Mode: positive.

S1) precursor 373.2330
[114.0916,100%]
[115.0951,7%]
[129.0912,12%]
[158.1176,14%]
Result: Ranked ion formulas (unconfirmed): C18H33N2O6+ 0.20. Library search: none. Eluted at 36 s.

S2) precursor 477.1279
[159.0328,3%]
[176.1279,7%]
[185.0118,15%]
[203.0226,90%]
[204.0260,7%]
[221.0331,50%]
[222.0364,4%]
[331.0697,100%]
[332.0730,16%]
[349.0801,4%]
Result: Reads as metal adduct ion. (p = 0.73). Eluted at 45 s.

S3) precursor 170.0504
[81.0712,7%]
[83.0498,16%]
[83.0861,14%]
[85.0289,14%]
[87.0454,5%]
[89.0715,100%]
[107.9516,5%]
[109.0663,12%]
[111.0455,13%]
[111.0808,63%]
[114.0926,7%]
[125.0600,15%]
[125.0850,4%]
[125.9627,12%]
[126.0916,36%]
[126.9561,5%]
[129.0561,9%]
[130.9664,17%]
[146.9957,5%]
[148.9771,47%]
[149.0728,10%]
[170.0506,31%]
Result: Best ion formula, uncertain: C6H10NaO4+. What was isolated is the M+1 isotope of that ion. Eluted at 48 s.

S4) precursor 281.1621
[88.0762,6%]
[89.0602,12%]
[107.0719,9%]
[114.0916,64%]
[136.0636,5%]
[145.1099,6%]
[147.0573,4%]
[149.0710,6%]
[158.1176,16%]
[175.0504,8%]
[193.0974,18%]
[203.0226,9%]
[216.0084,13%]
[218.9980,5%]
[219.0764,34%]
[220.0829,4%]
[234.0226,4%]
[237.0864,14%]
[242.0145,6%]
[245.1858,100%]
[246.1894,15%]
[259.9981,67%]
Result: Best ion formula, uncertain: C12H25O7+. The call may need more than this one scan. Some main peaks are unassigned, so the spectrum may be mixed. Eluted at 54 s.

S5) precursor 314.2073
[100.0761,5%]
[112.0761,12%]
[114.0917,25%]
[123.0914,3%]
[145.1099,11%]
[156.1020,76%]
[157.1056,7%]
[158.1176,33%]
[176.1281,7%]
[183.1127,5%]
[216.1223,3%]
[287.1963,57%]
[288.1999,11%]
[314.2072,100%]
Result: Neutral losses: HCN to 287.1963. Ranked ion formulas (unconfirmed): C15H28N3O4+ 0.20. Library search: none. Eluted at 34 s.

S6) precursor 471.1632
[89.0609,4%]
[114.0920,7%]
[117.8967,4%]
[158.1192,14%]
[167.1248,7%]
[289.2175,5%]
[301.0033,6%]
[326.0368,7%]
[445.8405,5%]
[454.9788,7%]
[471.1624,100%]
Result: Best ion formula, uncertain: C20H32KO10+. Another ion of the same compound would help confirm this. Eluted at 50 s.

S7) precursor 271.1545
[106.0655,6%] C7H8N+
[108.0685,6%]
[114.0916,5%] C6H12NO+
[123.0918,100%] C7H11N2+
[124.0954,9%]
[149.0710,6%] C8H9N2O+
[156.1747,31%]
[157.1783,6%]
[167.1228,14%]
[271.1549,7%] C15H19N4O+ precursor
Result: C15H19N4O+; most likely C15H18N4O as [M+H]+. No structure assigned. (p = 0.70). Eluted at 43 s.
Possible structures for C15H18N4O [M+H]+ (probability): 1,3-bis(5-amino-2-methylphenyl)urea, Cc1ccc(N)cc1NC(=O)Nc1cc(N)ccc1C (0.45) | 1,3-bis(3-amino-4-methylphenyl)urea, Cc1ccc(NC(=O)Nc2ccc(C)c(N)c2)cc1N (0.05) | 1,3-bis(3-amino-2-methylphenyl)urea, Cc1c(N)cccc1NC(=O)Nc1cccc(N)c1C (0.03) | other (0.47)

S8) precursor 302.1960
[100.0771,9%] C5H10NO+
[102.0918,58%] C5H12NO+
[114.0916,100%] C6H12NO+
[115.0961,9%]
[123.1170,15%] C9H15+
[128.1075,9%] C7H14NO+
[136.0618,51%] C4H10NO4+
[142.1247,7%] C8H16NO+
[145.0498,14%] C6H9O4+
[148.0618,9%] C5H10NO4+
[158.1177,56%] C8H16NO2+
[162.0784,15%]
[164.0567,12%] C5H10NO5+
[167.1248,8%]
[172.0970,18%] C8H14NO3+
[172.1333,11%] C9H18NO2+
[177.0650,16%]
[178.0731,11%] C6H12NO5+
[202.1073,57%] C9H16NO4+
[203.1135,8%]
[268.8905,10%]
[302.1957,93%] C15H28NO5+ precursor
Result: C15H28NO5+; most likely C15H27NO5 as [M+H]+. No structure assigned. A better scan would help confirm this. (p = 0.74). Eluted at 34 s.
Possible structures for C15H27NO5 [M+H]+ (probability): CC1(C)CC(O)CC(C)(C)N1CCOC(=O)CCC(=O)O (0.42) | other (0.58)

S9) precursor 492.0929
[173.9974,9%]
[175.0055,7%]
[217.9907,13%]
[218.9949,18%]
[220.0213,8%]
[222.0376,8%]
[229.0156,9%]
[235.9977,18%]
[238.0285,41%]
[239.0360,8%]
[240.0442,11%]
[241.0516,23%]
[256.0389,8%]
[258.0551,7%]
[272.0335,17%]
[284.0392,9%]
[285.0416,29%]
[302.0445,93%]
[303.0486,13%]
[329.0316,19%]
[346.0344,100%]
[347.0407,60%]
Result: Reads as iron adduct ion (FeC18H28O12+). (p = 0.88). Eluted at 53 s.

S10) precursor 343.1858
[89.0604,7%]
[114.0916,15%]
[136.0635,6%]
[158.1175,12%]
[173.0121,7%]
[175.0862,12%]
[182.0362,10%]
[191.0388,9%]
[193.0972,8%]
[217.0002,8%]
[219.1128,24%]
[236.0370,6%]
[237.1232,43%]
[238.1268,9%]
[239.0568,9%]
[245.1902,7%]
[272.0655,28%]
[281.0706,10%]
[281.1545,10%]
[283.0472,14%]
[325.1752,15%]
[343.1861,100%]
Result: Neutral losses: H2O to 325.1752. Small ions: 89.0604 C4H9O2+. Commonly read as 89.0604 (polyethylene glycol unit), though other structures fit. Formula: undetermined. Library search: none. Eluted at 43 s.

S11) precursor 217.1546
[83.0497,3%]
[111.0444,8%] C6H7O2+
[114.0916,100%] C6H12NO+
[115.0950,7%]
[129.0547,3%]
[155.0702,15%]
[173.0809,10%]
[217.1545,27%] C10H21N2O3+ precursor
Result: C10H21N2O3+; most likely C10H20N2O3 as [M+H]+. No structure assigned. Class: Carboxylic acids and derivatives. (p = 0.84). Eluted at 53 s.

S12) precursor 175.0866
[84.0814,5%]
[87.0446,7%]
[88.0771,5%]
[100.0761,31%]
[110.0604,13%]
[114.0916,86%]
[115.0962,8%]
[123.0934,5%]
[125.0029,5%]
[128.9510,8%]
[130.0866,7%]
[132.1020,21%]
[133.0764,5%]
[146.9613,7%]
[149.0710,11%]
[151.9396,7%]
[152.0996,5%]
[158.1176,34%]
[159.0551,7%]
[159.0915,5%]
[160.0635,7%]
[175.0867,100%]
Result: Composition C10H11N2O+; not identified further. Possibly formed in the source. Eluted at 36 s.

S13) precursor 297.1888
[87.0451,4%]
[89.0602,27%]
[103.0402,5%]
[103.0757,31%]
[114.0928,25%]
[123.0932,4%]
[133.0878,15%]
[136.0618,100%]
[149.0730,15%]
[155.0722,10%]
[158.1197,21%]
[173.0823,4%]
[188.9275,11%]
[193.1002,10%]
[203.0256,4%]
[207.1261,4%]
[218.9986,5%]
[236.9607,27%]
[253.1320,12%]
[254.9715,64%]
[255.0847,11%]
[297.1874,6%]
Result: Composition C13H29O7+; not identified further. A better scan would help confirm this. Some main peaks are unassigned, so the spectrum may be mixed. Eluted at 55 s.

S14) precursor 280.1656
[114.0916,100%] C6H12NO+
[115.0949,8%]
[136.0617,21%]
[148.0617,6%]
[158.1175,3%]
[164.0565,5%]
[177.0644,7%]
[178.0723,4%]
[193.0971,8%] C10H13N2O2+ loss of C4H9NO
[219.0762,10%]
[237.0872,4%]
[245.1856,22%]
[268.8907,6%]
[280.1646,9%] C14H22N3O3+ precursor
Result: Best ion formula, uncertain: C14H22N3O3+. (p = 0.79). Eluted at 30 s.

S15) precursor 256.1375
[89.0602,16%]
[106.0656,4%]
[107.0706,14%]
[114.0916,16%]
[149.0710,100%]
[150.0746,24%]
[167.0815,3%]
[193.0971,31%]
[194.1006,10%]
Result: Best ion formula, uncertain: C12H19N2O4+. What was isolated is the M+1 isotope of that ion. (p = 0.73). Eluted at 38 s.

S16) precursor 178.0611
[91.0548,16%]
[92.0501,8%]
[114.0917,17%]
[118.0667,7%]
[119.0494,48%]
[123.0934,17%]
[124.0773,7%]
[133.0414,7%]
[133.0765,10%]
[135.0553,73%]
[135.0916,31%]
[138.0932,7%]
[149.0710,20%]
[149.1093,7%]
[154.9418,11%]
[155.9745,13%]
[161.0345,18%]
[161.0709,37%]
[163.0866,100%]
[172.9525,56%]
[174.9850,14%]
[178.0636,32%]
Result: C8H8N3O2+; most likely C8H7N3O2 as [M+H]+. No structure assigned. Eluted at 37 s.

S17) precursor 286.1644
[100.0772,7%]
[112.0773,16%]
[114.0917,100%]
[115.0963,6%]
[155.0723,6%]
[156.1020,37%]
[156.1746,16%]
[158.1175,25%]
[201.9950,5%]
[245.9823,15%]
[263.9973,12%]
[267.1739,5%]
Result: Ranked ion formulas (unconfirmed): C14H24NO5+ 0.58. Under C14H24NO5+: peaks explained: 158.1175 C8H16NO2+, 156.1746 C10H22N+, 156.1020 C8H14NO2+, 114.0917 C6H12NO+, 112.0773 C6H10NO+, 100.0772 C5H10NO+. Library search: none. Eluted at 48 s.

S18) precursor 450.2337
[83.0498,5%] C5H7O+
[111.0443,14%] C6H7O2+
[127.0755,5%] C7H11O2+
[129.0546,5%] C6H9O3+
[155.0702,100%]
[156.0736,9%]
[158.1196,3%]
[173.0807,24%]
[217.1070,18%] C10H17O5+
[261.1371,3%]
[389.1809,11%] C18H29O9+ loss of C2H7NO
[390.1833,4%]
[433.1503,3%]
[433.2068,82%] C20H33O10+ loss of NH3
[434.2101,25%]
Result: Likely 1,4,7,14,17,20-hexaoxacyclohexacosane-8,13,21,26-tetrone, O=C1CCCCC(=O)OCCOCCOC(=O)CCCCC(=O)OCCOCCO1 (C20H32O10, [M+NH4]+). Class: Carboxylic acids and derivatives. (p = 0.74). Eluted at 54 s.
Possible structures for C20H32O10 [M+NH4]+ (probability): 1,4,7,14,17,20-hexaoxacyclohexacosane-8,13,21,26-tetrone, O=C1CCCCC(=O)OCCOCCOC(=O)CCCCC(=O)OCCOCCO1 (0.74) | other (0.26)

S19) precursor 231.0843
[83.0504,1%] C5H7O+
[85.0290,18%] C4H5O2+
[86.0612,1%]
[86.0978,1%]
[87.0455,1%]
[100.0772,1%] C5H10NO+
[101.0613,1%] C5H9O2+
[111.0442,1%] C6H7O2+
[113.0851,1%]
[114.0916,11%] C6H12NO+
[129.0561,1%]
[130.0863,3%]
[155.0701,2%]
[158.1175,8%]
[171.0647,1%] C7H8N4Na+ loss of C2H4O2
[173.0806,9%]
[208.9590,2%]
[210.9241,1%]
[214.0584,2%] C9H9N3NaO2+ loss of NH3
[221.0919,3%]
[222.1410,2%]
[231.0841,100%] C9H12N4NaO2+ precursor
Result: Best ion formula, uncertain: C9H12N4NaO2+. A better scan would help confirm this. (p = 0.75). Eluted at 37 s.

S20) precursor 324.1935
[85.0289,28%] C4H5O2+
[97.0288,8%] C5H5O2+
[111.0442,3%]
[112.0510,7%] C4H6N3O+
[114.0916,100%] C6H12NO+
[115.0949,6%]
[127.0390,9%] C6H7O3+
[145.0495,11%] C6H9O4+
[153.1074,3%]
[155.0701,7%]
[158.1175,12%] C8H16NO2+
[173.0811,7%]
[176.1281,3%]
[193.0969,7%] C10H13N2O2+
[217.1069,12%]
[218.1109,5%]
[245.1857,3%]
[262.0148,4%]
[280.0245,4%]
[324.1914,50%] C16H26N3O4+ precursor
Result: C16H26N3O4+; most likely C16H25N3O4 as [M+H]+. No structure assigned. A better scan would help confirm this. (p = 0.81). Eluted at 39 s.

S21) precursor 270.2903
[112.0760,4%]
[114.0916,5%]
[114.1280,4%] C7H16N+
[123.0918,25%]
[156.1747,100%] C10H22N+
[157.1781,13%]
[243.1701,9%]
Result: Best ion formula, uncertain: C16H36N3+. (p = 0.61). Eluted at 33 s.

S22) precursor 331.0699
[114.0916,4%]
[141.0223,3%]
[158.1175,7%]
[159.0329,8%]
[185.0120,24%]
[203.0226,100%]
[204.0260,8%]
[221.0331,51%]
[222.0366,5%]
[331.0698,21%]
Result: Neutral losses: C6H10O4 to 185.0120. Ranked ion formulas (unconfirmed): C12H16N2O7P+ 0.85; C13H16ClN2O6+ 0.15. The first would be C12H15N2O7P as [M+H]+. Under C12H16N2O7P+: main product ions: 221.0331 C6H10N2O5P+, 203.0226 C6H8N2O4P+, 185.0120 C6H6N2O3P+. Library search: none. Eluted at 51 s.

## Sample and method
Species: Homo sapiens
Acquired on: Q Exactive
Preparation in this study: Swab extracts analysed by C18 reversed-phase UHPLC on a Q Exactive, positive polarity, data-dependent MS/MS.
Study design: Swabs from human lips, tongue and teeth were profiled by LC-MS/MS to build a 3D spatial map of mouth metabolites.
Material: mouth swab
Method: C18 RP-UHPLC, Q Exactive, positive mode
Study: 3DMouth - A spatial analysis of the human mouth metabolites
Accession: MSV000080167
